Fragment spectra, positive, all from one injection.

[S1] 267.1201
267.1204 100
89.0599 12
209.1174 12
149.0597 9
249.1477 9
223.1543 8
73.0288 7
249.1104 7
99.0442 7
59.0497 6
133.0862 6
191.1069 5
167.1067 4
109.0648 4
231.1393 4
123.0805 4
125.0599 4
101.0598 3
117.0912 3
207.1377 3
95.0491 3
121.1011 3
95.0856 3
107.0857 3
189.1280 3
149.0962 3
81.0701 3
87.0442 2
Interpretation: Ion C12H20NaO5+, likely [M+Na]+ of C12H20O5; structure open. RT 1.8 min.
Peak formulas, by exact mass: 267.1204 = C12H20NaO5+ (precursor) | 249.1104 = C12H18NaO4+ | 209.1174 = C12H17O3+ | 191.1069 = C12H15O2+ | 167.1067 = C10H15O2+ | 149.0962 = C10H13O+ | 149.0597 = C9H9O2+ | 133.0862 = C6H13O3+ | 125.0599 = C7H9O2+ | 123.0805 = C8H11O+ | 121.1011 = C9H13+ | 117.0912 = C6H13O2+ | 109.0648 = C7H9O+ | 107.0857 = C8H11+ | 101.0598 = C5H9O2+ | 99.0442 = C5H7O2+ | 95.0856 = C7H11+ | 95.0491 = C6H7O+ | 89.0599 = C4H9O2+ | 87.0442 = C4H7O2+ | 81.0701 = C6H9+ | 73.0288 = C3H5O2+ | 59.0497 = C3H7O+

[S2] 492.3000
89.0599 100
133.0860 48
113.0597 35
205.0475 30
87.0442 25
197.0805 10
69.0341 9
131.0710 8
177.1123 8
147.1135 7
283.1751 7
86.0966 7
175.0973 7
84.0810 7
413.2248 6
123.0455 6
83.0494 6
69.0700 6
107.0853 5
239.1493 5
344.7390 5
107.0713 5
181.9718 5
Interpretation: Tentative composition C20H46NO12+. Another ion of the same compound would help confirm this. RT 1.8 min.
Peak formulas, by exact mass: 283.1751 = C12H27O7+ | 239.1493 = C10H23O6+ | 197.0805 = C10H13O4+ | 177.1123 = C8H17O4+ | 175.0973 = C8H15O4+ | 133.0860 = C6H13O3+ | 131.0710 = C6H11O3+ | 113.0597 = C6H9O2+ | 107.0853 = C8H11+ | 107.0713 = C4H11O3+ | 89.0599 = C4H9O2+ | 87.0442 = C4H7O2+ | 86.0966 = C5H12N+ | 84.0810 = C5H10N+ | 83.0494 = C5H7O+ | 69.0700 = C5H9+ | 69.0341 = C4H5O+

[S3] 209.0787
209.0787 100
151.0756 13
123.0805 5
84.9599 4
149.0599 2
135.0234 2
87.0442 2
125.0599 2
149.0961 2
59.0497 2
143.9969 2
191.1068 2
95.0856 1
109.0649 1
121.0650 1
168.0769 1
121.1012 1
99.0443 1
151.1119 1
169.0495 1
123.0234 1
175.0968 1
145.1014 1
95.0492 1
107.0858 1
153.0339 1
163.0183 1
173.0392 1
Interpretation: Ion C9H14NaO4+, likely [M+Na]+ of C9H14O4; structure open. Another ion of the same compound would help confirm this. RT 1.8 min.
Peak formulas, by exact mass: 209.0787 = C9H14NaO4+ (precursor) | 151.0756 = C9H11O2+ | 149.0599 = C9H9O2+ | 125.0599 = C7H9O2+ | 123.0805 = C8H11O+ | 121.0650 = C8H9O+ | 109.0649 = C7H9O+ | 107.0858 = C8H11+ | 99.0443 = C5H7O2+ | 95.0856 = C7H11+ | 95.0492 = C6H7O+ | 87.0442 = C4H7O2+ | 59.0497 = C3H7O+

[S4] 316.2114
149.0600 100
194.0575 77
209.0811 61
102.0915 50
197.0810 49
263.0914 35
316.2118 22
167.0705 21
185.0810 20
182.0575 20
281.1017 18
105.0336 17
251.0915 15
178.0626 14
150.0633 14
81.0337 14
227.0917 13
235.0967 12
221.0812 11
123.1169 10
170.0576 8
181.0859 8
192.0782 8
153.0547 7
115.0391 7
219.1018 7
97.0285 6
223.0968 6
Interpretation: Ion formula C16H30NO5+; adduct and structure open. This scan alone may not settle the call. Some main peaks are unassigned, so the spectrum may be mixed. RT 1.7 min.

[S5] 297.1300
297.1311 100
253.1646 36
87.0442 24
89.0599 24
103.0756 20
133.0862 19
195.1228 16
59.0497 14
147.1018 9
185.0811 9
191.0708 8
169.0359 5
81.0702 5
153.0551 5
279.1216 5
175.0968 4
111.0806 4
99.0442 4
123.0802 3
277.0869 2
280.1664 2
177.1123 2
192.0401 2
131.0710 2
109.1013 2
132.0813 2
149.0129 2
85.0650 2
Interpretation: Ion C13H22NaO6+, likely [M+Na]+ of C13H22O6; structure open. This scan alone may not settle the call. RT 1.7 min.
Peak formulas, by exact mass: 297.1311 = C13H22NaO6+ (precursor) | 279.1216 = C13H20NaO5+ | 195.1228 = C8H19O5+ | 191.0708 = C11H11O3+ | 185.0811 = C9H13O4+ | 177.1123 = C8H17O4+ | 175.0968 = C8H15O4+ | 153.0551 = C8H9O3+ | 147.1018 = C7H15O3+ | 133.0862 = C6H13O3+ | 131.0710 = C6H11O3+ | 123.0802 = C8H11O+ | 111.0806 = C7H11O+ | 109.1013 = C8H13+ | 103.0756 = C5H11O2+ | 99.0442 = C5H7O2+ | 89.0599 = C4H9O2+ | 87.0442 = C4H7O2+ | 85.0650 = C5H9O+ | 81.0702 = C6H9+ | 59.0497 = C3H7O+

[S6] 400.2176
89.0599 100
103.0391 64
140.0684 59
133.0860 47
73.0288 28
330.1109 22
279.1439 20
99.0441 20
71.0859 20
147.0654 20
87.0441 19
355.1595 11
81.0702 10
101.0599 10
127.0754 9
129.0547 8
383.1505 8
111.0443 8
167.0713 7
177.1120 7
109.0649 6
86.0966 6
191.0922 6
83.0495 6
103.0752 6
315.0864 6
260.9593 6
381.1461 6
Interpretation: Ion C16H34NO10+, likely [M+NH4]+ of C16H30O10; structure open. RT 1.8 min.
Peak formulas, by exact mass: 355.1595 = C14H27O10+ | 279.1439 = C12H23O7+ | 191.0922 = C8H15O5+ | 177.1120 = C8H17O4+ | 167.0713 = C9H11O3+ | 147.0654 = C6H11O4+ | 133.0860 = C6H13O3+ | 129.0547 = C6H9O3+ | 127.0754 = C7H11O2+ | 111.0443 = C6H7O2+ | 109.0649 = C7H9O+ | 103.0752 = C5H11O2+ | 103.0391 = C4H7O3+ | 101.0599 = C5H9O2+ | 99.0441 = C5H7O2+ | 89.0599 = C4H9O2+ | 87.0441 = C4H7O2+ | 83.0495 = C5H7O+ | 81.0702 = C6H9+ | 73.0288 = C3H5O2+ | 71.0859 = C5H11+

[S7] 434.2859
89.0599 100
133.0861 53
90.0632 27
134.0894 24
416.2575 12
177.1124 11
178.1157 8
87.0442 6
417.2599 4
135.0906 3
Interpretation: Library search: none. No formula scored well. Fragments with one fitting formula: 89.0599 C4H9O2+, 87.0442 C4H7O2+. RT 1.9 min.

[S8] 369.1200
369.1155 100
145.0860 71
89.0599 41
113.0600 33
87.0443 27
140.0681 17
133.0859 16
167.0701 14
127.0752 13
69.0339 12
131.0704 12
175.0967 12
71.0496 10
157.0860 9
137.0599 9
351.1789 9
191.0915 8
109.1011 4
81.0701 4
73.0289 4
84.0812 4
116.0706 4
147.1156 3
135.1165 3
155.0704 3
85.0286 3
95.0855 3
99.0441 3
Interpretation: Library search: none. Tentative formulas, best first: C18H17N4O5+ 0.20; C17H21O9+ 0.14. Fragments with one fitting formula: 116.0706 C5H10NO2+, 109.1011 C8H13+, 89.0599 C4H9O2+, 87.0443 C4H7O2+, 84.0812 C5H10N+, 81.0701 C6H9+, 73.0289 C3H5O2+. RT 1.7 min.

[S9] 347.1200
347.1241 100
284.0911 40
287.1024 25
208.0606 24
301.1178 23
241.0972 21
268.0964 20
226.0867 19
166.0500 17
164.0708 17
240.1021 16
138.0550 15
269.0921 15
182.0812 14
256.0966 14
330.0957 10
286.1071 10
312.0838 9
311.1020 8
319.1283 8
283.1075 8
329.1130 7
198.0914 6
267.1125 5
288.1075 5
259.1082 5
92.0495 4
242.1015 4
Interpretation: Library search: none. Tentative formulas, best first: C12H24KN2O7+ 0.08. Precursor loses H2O + NH3 to 312.0838. Fragments with one fitting formula: 92.0495 C6H6N+. RT 1.8 min.

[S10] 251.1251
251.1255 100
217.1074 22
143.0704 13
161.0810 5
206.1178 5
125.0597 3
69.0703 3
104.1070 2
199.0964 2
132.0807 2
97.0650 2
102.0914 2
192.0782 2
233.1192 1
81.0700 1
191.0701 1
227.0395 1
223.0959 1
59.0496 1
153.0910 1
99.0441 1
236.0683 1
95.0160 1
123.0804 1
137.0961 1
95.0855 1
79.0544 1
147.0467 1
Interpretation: Tentative composition C12H20NaO4+. RT 1.7 min.

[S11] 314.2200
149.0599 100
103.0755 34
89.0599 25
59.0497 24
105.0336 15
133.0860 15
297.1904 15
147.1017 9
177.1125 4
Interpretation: [M+NH4]+ of C13H28O7, probably hexaethylene glycol monomethyl ether, COCCOCCOCCOCCOCCOCCO. Likely class: Organooxygen compounds. RT 1.9 min.
Peak formulas, by exact mass: 297.1904 = C13H29O7+ | 149.0599 = C9H9O2+ | 147.1017 = C7H15O3+ (*CCOCCOCCOC) | 133.0860 = C6H13O3+ | 105.0336 = C7H5O+ | 103.0755 = C5H11O2+ (*CCOCCOC) | 89.0599 = C4H9O2+ | 59.0497 = C3H7O+
Chance of each structure for C13H28O7 [M+NH4]+: hexaethylene glycol monomethyl ether, COCCOCCOCCOCCOCCOCCO 0.73 | something else 0.27

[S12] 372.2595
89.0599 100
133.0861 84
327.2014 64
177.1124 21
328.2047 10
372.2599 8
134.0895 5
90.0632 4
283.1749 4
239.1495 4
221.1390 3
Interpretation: Ion C16H38NO8+, likely [M+NH4]+ of C16H34O8; structure open. Likely class: Organooxygen compounds. RT 1.7 min.
Peak formulas, by exact mass: 372.2599 = C16H38NO8+ (precursor) | 327.2014 = C14H31O8+ | 177.1124 = C8H17O4+ | 133.0861 = C6H13O3+ | 89.0599 = C4H9O2+
Chance of each structure for C16H34O8 [M+NH4]+: CCOCCOCCOCCOCCOCCOCCOCCO 0.30 | CCC(O)COCCOCCOCCOCCOCCOCCO 0.05 | something else 0.65

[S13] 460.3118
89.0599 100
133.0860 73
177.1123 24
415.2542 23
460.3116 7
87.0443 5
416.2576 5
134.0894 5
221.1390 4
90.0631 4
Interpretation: Tentatively PEG-10EO, CCOCCOCCOCCOCCOCCOCCOCCOCCOCCO (C20H42O10, [M+NH4]+). RT 1.9 min.
Peak formulas, by exact mass: 460.3116 = C20H46NO10+ (precursor) | 415.2542 = C18H39O10+ | 221.1390 = C10H21O5+ | 177.1123 = C8H17O4+ | 133.0860 = C6H13O3+ | 89.0599 = C4H9O2+ | 87.0443 = C4H7O2+
Chance of each structure for C20H42O10 [M+NH4]+: PEG-10EO, CCOCCOCCOCCOCCOCCOCCOCCOCCOCCO 0.55 | something else 0.45

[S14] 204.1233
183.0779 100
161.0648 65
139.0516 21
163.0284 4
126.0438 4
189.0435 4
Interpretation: Ion formula C9H18NO4+; adduct and structure open. This scan alone may not settle the call. Some main peaks are unassigned, so the spectrum may be mixed. RT 1.8 min.

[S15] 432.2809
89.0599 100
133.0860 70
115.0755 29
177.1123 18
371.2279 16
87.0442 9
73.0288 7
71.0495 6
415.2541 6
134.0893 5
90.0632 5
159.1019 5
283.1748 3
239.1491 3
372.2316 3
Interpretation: [M+NH4]+ of C18H38O10, probably Nonaethylene glycol, OCCOCCOCCOCCOCCOCCOCCOCCOCCO. Likely class: Organooxygen compounds. RT 1.8 min.
Peak formulas, by exact mass: 415.2541 = C18H39O10+ | 371.2279 = C16H35O9+ (*OCCOCCOCCOCCOCCOCCOCCOCCO) | 177.1123 = C8H17O4+ (*CCOCCOCCOCCO) | 159.1019 = C8H15O3+ | 133.0860 = C6H13O3+ (*CCOCCOCCO) | 115.0755 = C6H11O2+ | 89.0599 = C4H9O2+ (*CCOCCO) | 87.0442 = C4H7O2+ | 73.0288 = C3H5O2+ | 71.0495 = C4H7O+
Chance of each structure for C18H38O10 [M+NH4]+: Nonaethylene glycol, OCCOCCOCCOCCOCCOCCOCCOCCOCCO 0.85 | something else 0.15

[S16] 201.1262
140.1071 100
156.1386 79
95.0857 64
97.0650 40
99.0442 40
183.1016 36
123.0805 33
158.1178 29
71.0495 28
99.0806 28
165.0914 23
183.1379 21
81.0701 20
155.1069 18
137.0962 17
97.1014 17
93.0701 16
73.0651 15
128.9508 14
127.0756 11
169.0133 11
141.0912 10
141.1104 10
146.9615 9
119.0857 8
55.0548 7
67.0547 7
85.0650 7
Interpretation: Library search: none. No formula scored well. Fragments with one fitting formula: 119.0857 C9H11+, 97.1014 C7H13+, 95.0857 C7H11+, 93.0701 C7H9+, 81.0701 C6H9+, 67.0547 C5H7+, 55.0548 C4H7+. RT 1.7 min.

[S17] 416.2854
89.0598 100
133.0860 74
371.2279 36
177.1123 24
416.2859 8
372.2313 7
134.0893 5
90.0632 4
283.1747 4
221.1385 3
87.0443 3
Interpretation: Ion C18H42NO9+, likely [M+NH4]+ of C18H38O9; structure open. Likely class: Organooxygen compounds. RT 1.8 min.
Peak formulas, by exact mass: 416.2859 = C18H42NO9+ (precursor) | 371.2279 = C16H35O9+ | 177.1123 = C8H17O4+ | 133.0860 = C6H13O3+ | 89.0598 = C4H9O2+
Chance of each structure for C18H38O9 [M+NH4]+: 3,6,9,12,15,18,21,24-octaoxahexacosan-1-ol, CCOCCOCCOCCOCCOCCOCCOCCOCCO 0.41 | something else 0.59

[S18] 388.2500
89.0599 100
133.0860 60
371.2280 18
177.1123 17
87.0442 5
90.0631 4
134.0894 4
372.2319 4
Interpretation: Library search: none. Tentative formulas, best first: C20H38NO4S+ 0.14. Fragments with one fitting formula: 89.0599 C4H9O2+. RT 1.9 min.

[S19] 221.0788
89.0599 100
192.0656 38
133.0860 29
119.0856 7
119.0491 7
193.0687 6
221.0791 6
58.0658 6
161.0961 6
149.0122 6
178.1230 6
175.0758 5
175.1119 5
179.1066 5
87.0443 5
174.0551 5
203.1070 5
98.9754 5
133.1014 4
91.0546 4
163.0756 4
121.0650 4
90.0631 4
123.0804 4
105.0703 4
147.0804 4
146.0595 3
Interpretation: Ion C10H14NaO4+, likely [M+Na]+ of C10H14O4; structure open. This scan alone may not settle the call. RT 1.8 min.
Peak formulas, by exact mass: 221.0791 = C10H14NaO4+ (precursor) | 163.0756 = C10H11O2+ | 133.0860 = C6H13O3+ | 123.0804 = C8H11O+ | 121.0650 = C8H9O+ | 119.0856 = C9H11+ | 119.0491 = C8H7O+ | 105.0703 = C8H9+ | 91.0546 = C7H7+ | 89.0599 = C4H9O2+ | 87.0443 = C4H7O2+

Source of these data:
Source: Homo sapiens
Mass spectrometer: Q Exactive
Study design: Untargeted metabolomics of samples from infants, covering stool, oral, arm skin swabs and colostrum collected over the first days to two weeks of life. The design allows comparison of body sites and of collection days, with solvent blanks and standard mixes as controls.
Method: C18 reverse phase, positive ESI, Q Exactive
Material: feces
Extract: ethanol-water (9:1)
Time: day 4
